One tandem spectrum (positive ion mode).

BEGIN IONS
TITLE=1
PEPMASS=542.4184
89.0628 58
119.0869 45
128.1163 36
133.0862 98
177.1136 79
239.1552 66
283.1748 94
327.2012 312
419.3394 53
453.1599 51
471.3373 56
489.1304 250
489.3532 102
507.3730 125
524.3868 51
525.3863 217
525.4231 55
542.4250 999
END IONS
Best ion formula, uncertain: C34H56NO4+. RT 0.8 min.

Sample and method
Sample origin: Homo sapiens
Study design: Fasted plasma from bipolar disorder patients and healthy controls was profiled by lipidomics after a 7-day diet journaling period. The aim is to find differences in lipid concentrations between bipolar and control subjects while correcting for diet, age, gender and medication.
Method: positive mode QTOF
Clinical group: bipolar disorder (type I)
Material: fasted plasma
Project: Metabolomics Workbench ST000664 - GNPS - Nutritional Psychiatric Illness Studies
